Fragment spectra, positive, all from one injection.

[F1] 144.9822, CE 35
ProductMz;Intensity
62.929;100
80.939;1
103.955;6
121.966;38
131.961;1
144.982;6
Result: Likely inorganic or metal-containing ion. Confidence 0.80. RT = 12.7 min

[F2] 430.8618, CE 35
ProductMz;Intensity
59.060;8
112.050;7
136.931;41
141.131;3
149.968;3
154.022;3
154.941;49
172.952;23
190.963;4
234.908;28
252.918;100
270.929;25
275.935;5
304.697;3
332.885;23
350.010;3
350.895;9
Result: Likely inorganic or metal-containing ion. Confidence 0.80. RT = 12.7 min

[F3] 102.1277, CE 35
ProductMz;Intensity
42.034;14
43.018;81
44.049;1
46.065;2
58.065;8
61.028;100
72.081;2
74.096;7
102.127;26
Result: Composition C6H16N+; not identified further. Much of the strong signal is not assigned to this ion. RT = 12.7 min

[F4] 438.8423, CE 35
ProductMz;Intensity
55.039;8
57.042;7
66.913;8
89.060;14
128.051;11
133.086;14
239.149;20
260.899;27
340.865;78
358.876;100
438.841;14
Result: Likely inorganic or metal-containing ion. Confidence 0.80. RT = 12.7 min

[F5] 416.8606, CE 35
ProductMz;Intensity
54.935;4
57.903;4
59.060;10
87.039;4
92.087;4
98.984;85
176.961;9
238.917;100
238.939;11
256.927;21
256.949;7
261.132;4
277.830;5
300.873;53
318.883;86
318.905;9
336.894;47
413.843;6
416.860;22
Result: Likely inorganic or metal-containing ion. Confidence 0.80. RT = 12.7 min

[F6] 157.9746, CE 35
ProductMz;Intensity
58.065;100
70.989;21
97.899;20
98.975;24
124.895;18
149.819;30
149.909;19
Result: Likely inorganic or metal-containing ion. Confidence 0.65. The spectrum may be mixed. RT = 12.7 min

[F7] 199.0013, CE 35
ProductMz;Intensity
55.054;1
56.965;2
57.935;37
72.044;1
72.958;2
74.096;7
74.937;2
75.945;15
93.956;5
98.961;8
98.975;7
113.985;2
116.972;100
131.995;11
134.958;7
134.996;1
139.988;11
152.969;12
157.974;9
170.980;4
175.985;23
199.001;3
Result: Likely inorganic or metal-containing ion. Confidence 0.80. RT = 12.7 min

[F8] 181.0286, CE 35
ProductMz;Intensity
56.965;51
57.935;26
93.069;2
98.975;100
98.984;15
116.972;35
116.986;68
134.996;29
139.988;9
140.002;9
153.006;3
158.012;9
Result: Likely inorganic or metal-containing ion. Confidence 0.80. RT = 12.7 min

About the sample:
Organism or sample type: Homo sapiens
Mass spectrometer: Thermo Orbitrap Fusion Lumos Tribrid
Material: CAR-T cells
Treatment: untreated control
Health: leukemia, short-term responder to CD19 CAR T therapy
Method: HILIC positive mode
Sample metadata: outcome: Short term responders
Dataset: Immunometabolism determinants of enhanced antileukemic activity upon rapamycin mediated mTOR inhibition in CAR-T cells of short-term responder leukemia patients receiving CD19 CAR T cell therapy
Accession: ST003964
